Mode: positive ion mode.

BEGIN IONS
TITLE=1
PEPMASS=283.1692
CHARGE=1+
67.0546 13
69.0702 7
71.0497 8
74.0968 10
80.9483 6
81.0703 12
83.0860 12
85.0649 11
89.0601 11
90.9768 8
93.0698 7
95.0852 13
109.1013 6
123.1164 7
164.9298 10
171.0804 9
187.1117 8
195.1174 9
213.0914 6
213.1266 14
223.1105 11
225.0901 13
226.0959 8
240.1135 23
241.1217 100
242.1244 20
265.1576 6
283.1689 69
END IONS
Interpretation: The ion is C19H23O2+. A better scan would help confirm this. RT = 479 s

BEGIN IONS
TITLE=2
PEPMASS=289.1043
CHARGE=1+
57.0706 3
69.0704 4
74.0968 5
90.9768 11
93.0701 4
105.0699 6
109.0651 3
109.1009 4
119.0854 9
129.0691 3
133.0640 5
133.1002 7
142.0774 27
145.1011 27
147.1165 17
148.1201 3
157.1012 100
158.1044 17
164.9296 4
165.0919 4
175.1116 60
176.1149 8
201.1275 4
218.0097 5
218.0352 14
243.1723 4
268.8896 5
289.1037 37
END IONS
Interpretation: Fragments with one fitting formula: 157.1012 C12H13+, 145.1011 C11H13+, 119.0854 C9H11+, 105.0699 C8H9+. RT = 480 s

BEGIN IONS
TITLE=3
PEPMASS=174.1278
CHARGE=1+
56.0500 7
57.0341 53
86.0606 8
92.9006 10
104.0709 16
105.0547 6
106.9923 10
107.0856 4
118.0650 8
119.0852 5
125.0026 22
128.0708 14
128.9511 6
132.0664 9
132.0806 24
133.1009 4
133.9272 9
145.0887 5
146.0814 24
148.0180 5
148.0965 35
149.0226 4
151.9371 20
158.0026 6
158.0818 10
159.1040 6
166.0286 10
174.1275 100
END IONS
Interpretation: Tentative composition C12H16N+. Much of the strong signal is not assigned to this ion. RT = 479 s

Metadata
Source given for the study: environmental samples
MS platform: Q Exactive HF
Preparation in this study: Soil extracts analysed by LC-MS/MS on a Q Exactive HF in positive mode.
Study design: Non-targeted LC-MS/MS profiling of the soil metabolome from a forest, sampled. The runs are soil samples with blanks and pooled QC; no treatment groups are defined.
Run details: material: forest soil; method: positive mode LC-MS/MS, Q Exactive HF; setting: forest
Data set: Tuebingen Forest Soil Meta-Metabolome
Accession: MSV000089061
